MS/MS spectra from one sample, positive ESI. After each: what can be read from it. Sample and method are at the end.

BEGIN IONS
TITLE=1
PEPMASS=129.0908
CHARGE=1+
55.0550 635 C4H7+ (C3H6O2 lost)
59.0499 241 C3H7O+ (C4H6O lost)
69.0705 999 C5H9+ (C2H4O2 lost)
70.9424 242
71.0497 483 C4H7O+ (C3H6O lost)
73.0654 227 C4H9O+ (C3H4O lost)
83.0860 798 C6H11+ (CH2O2 lost)
84.0118 158
87.9937 266
88.0761 248
101.0252 234
102.0223 197
106.0044 158
111.0100 163
111.0806 470 C7H11O+ (H2O lost)
111.1171 181
111.9685 207
129.0912 239 C7H13O2+ (precursor)
END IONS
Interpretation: Ion C7H13O2+, likely [M+H]+ of C7H12O2; structure open. Retention 1.1 min.

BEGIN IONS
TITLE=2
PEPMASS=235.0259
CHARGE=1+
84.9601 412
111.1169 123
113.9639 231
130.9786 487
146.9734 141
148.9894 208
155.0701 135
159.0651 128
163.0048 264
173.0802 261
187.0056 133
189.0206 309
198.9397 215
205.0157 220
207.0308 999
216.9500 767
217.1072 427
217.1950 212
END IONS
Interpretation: Probably not a sample metabolite as such: iron adduct ion, FeC7H15O5+. Retention 1.1 min.

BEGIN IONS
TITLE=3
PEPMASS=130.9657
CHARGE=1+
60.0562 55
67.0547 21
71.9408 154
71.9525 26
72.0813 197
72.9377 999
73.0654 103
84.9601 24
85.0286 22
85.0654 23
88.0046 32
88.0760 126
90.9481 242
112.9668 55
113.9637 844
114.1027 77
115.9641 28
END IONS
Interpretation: Probably not a sample metabolite as such: iron adduct ion, FeC2H5NO2+. Retention 1.1 min.

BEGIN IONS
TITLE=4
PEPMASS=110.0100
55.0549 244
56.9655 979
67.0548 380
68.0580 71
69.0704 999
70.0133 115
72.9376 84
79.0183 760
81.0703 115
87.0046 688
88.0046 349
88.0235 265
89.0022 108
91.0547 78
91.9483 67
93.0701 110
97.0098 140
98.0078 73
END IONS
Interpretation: Formula: undetermined. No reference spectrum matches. Retention 1.1 min.

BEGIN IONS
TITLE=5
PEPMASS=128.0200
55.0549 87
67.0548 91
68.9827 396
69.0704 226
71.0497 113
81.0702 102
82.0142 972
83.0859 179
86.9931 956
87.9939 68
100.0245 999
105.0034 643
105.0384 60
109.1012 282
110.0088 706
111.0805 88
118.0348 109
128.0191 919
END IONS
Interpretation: Probably not a sample metabolite as such: magnesium adduct ion, MgC3H6NO3+. Retention 1.1 min.

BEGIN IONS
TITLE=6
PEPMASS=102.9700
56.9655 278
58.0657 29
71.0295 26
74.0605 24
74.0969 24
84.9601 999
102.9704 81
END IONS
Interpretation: Reads as inorganic or metal-containing ion. A better scan would help confirm this. Retention 1.1 min.

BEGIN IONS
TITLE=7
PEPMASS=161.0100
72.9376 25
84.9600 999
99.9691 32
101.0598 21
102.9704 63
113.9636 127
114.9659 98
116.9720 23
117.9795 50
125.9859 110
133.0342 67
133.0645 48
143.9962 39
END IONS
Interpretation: Reads as inorganic or metal-containing ion. Retention 1.1 min.

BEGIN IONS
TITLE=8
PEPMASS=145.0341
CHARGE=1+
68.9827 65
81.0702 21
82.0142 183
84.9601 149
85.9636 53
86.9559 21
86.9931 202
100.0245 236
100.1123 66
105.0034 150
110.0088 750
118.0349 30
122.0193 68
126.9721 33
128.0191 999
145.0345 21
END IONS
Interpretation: Probably not a sample metabolite as such: magnesium adduct ion, MgC4H9O4+. Retention 1.1 min.

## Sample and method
Listed for the study as a whole: Bacteria, Fungi
MS platform: Q Exactive Plus
Run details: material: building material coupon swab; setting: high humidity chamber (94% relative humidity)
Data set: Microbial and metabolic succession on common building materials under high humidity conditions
